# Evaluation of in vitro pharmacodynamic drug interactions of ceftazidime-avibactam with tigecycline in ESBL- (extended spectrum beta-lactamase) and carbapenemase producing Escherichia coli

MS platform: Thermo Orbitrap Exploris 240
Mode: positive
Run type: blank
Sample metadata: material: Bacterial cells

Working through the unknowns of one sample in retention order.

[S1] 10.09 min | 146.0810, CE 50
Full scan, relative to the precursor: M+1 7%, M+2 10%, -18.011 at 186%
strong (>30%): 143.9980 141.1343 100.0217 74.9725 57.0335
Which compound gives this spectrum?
Composition C6H12NO3+; not identified further. Much of the strong signal is not assigned to this ion.

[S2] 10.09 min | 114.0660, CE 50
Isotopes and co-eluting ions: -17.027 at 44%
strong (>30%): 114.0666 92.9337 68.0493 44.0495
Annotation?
Ion C4H8N3O+, likely [M+H]+ of C4H7N3O; structure open.

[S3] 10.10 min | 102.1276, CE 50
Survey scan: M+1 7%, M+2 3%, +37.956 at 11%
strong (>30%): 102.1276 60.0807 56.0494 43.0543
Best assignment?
Composition C6H16N+; not identified further.

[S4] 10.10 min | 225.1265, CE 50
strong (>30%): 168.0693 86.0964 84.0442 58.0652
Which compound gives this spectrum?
Tentative composition C8H21N2O3S+. The spectrum may be mixed.
Chance of each structure for C8H21N2O3S [M]+: 3-aminopropyl-dimethyl-(3-sulfopropyl)azanium, C[N+](C)(CCCN)CCCS(=O)(=O)O: 24%; other: 76%
Assigned peaks: 168.0693 C5H14NO3S+ (loss of C3H7N); 86.0964 C5H12N+; 84.0442 C4H6NO+; 58.0652 C3H8N+

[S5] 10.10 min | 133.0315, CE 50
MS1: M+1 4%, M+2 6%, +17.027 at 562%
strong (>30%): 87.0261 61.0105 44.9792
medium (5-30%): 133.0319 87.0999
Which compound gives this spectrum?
Ion C5H9O2S+, likely [M+H]+ of C5H8O2S; structure open.
Chance of each structure for C5H8O2S [M+H]+: 3-methylsulfanyloxolan-2-one, CSC1CCOC1=O: 19%; other: 81%
Assigned peaks: 133.0319 C5H9O2S+ (precursor); 87.0261 C4H7S+ (loss of CH2O2); 61.0105 C2H5S+ (loss of C3H4O2); 44.9792 CHS+ (loss of C4H8O2)

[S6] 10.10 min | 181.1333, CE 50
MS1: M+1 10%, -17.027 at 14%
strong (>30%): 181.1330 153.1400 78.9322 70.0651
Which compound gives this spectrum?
Composition C10H17N2O+; not identified further.

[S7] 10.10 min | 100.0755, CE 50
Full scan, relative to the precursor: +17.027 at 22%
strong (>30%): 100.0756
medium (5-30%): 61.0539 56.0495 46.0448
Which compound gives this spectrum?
Composition C5H10NO+; not identified further.

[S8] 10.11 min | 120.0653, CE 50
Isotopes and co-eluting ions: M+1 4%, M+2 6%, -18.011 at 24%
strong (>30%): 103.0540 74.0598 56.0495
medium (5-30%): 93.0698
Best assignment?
Composition C4H10NO3+; not identified further.

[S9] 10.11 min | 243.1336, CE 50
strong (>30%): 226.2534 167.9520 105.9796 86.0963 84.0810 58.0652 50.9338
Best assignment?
Composition C11H19N2O4+; not identified further. This scan alone may not settle the call. Much of the strong signal is not assigned to this ion. The spectrum may be mixed.

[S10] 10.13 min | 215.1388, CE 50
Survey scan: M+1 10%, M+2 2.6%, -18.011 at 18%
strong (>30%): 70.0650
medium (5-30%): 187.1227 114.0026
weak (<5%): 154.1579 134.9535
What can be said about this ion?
Tentative composition C10H19N2O3+. Class: Carboxylic acids and derivatives.
Assigned peaks: 70.0650 C4H8N+

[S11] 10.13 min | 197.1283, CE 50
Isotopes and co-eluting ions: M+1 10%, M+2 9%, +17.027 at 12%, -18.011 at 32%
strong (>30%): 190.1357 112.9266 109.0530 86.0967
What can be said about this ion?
Composition C10H17N2O2+; not identified further. This scan alone may not settle the call. Much of the strong signal is not assigned to this ion.

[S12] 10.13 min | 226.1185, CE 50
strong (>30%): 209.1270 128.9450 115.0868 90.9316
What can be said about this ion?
Composition C10H16N3O3+; not identified further. Another ion of the same compound would help confirm this. Much of the strong signal is not assigned to this ion. The spectrum may be mixed.

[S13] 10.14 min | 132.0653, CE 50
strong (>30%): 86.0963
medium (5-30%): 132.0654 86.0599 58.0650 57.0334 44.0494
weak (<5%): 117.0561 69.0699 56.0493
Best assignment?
Composition C5H10NO3+; not identified further. Much of the strong signal is not assigned to this ion. The spectrum may be mixed.

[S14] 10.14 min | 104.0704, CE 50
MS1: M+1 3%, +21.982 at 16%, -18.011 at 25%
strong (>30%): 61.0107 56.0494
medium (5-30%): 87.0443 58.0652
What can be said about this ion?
Ion C4H10NO2+, likely [M+H]+ of C4H9NO2; structure open.
Chance of each structure for C4H9NO2 [M+H]+: (3-aminooxetan-3-yl)methanol, NC1(CO)COC1: 11%; other: 89%
Assigned peaks: 87.0443 C4H7O2+ (loss of NH3); 58.0652 C3H8N+ (loss of CH2O2); 56.0494 C3H6N+ (loss of CH4O2)

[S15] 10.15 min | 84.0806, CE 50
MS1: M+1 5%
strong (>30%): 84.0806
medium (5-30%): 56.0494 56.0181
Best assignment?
Ion C5H10N+, likely [M+H]+ of C5H9N; structure open. This scan alone may not settle the call.
Chance of each structure for C5H9N [M+H]+: Pentanenitrile, CCCCC#N: 34%; 2-Methylbutyronitrile, CCC(C)C#N: 7%; 2-ethyl-3-methyl-2H-azirine, CCC1N=C1C: 4%; other: 55%
Assigned peaks: 84.0806 C5H10N+ (precursor); 56.0494 C3H6N+ (loss of C2H4)

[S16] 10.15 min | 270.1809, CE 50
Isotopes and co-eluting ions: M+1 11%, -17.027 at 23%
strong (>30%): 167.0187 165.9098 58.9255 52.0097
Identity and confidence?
Composition C13H24N3O3+; not identified further. This scan alone may not settle the call. Much of the strong signal is not assigned to this ion.

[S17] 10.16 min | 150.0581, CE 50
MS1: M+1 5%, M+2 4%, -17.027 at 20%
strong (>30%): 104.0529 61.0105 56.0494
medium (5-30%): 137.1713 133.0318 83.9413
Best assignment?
Likely Methionine, CSCCC(N)C(=O)O (C5H11NO2S, [M+H]+). Class: Carboxylic acids and derivatives.
Chance of each structure for C5H11NO2S [M+H]+: Methionine, CSCCC(N)C(=O)O: 90%; other: 10%
Assigned peaks: 133.0318 C5H9O2S+ (loss of NH3); 104.0529 C4H10NS+ (loss of CH2O2); 61.0105 C2H5S+ (loss of C3H7NO2); 56.0494 C3H6N+ (loss of C2H6O2S)

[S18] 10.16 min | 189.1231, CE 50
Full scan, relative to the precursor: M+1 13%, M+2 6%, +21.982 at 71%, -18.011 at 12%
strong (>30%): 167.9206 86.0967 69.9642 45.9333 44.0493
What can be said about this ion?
Tentative composition C8H17N2O3+. Much of the strong signal is not assigned to this ion.

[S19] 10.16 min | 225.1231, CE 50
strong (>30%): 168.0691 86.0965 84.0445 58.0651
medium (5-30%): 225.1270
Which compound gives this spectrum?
Composition C11H17N2O3+; not identified further. This scan alone may not settle the call. The spectrum may be mixed.
Assigned peaks: 86.0965 C5H12N+; 84.0445 C4H6NO+; 58.0651 C3H8N+

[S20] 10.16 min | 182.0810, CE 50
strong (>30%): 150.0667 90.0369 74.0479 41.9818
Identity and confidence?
Tentative composition C9H12NO3+. Much of the strong signal is not assigned to this ion. The spectrum may be mixed.

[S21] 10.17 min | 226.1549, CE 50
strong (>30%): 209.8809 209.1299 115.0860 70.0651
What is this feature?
Ion C11H20N3O2+, likely [M+H]+ of C11H19N3O2; structure open. The spectrum may be mixed.
Assigned peaks: 115.0860 C5H11N2O+; 70.0651 C4H8N+

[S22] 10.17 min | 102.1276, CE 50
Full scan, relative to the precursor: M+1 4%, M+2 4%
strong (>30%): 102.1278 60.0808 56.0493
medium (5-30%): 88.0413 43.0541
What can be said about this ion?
Composition C6H16N+; not identified further.

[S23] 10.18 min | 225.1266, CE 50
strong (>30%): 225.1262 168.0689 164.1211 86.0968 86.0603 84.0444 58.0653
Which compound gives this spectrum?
Tentative composition C8H21N2O3S+. The call may need more than this one scan. The spectrum may be mixed.
Chance of each structure for C8H21N2O3S [M]+: 3-aminopropyl-dimethyl-(3-sulfopropyl)azanium, C[N+](C)(CCCN)CCCS(=O)(=O)O: 30%; other: 70%
Assigned peaks: 225.1262 C8H21N2O3S+ (precursor); 168.0689 C5H14NO3S+ (loss of C3H7N); 86.0968 C5H12N+; 86.0603 C4H8NO+; 84.0444 C4H6NO+; 58.0653 C3H8N+

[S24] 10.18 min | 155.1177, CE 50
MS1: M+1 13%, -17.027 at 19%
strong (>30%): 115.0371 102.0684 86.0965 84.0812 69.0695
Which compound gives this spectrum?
Ion C8H15N2O+, likely [M+H]+ of C8H14N2O; structure open.
Assigned peaks: 86.0965 C5H12N+ (loss of C3H3NO); 84.0812 C5H10N+ (loss of C3H5NO); 69.0695 C5H9+ (loss of C3H6N2O)

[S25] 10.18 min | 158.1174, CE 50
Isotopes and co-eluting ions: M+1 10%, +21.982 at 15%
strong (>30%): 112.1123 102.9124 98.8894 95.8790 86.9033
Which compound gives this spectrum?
Composition C8H16NO2+; not identified further. Much of the strong signal is not assigned to this ion.

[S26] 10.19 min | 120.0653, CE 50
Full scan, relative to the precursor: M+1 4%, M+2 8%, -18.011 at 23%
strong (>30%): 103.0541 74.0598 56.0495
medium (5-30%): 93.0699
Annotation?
Composition C4H10NO3+; not identified further.

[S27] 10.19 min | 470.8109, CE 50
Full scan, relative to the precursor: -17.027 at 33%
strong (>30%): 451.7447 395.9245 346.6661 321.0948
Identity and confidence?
Likely inorganic or metal-containing ion.

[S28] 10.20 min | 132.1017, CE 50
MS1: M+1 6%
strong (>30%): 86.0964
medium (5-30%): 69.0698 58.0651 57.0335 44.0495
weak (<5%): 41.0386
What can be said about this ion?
[M+H]+ of C6H13NO2; probably Leucine, CC(C)CC(N)C(=O)O or a near isomer. Class: Carboxylic acids and derivatives.
Chance of each structure for C6H13NO2 [M+H]+: Leucine, CC(C)CC(N)C(=O)O: 83%; other: 17%
Assigned peaks: 86.0964 C5H12N+ (loss of CH2O2); 69.0698 C5H9+ (loss of CH5NO2); 58.0651 C3H8N+ (loss of C3H6O2); 57.0335 C3H5O+ (loss of C3H9NO); 44.0495 C2H6N+ (loss of C4H8O2)

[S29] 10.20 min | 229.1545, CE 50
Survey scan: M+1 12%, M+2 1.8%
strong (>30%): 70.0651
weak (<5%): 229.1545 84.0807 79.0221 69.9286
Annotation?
Ion C11H21N2O3+, likely [M+H]+ of C11H20N2O3; structure open. Class: Carboxylic acids and derivatives.
Assigned peaks: 229.1545 C11H21N2O3+ (precursor); 84.0807 C5H10N+; 70.0651 C4H8N+
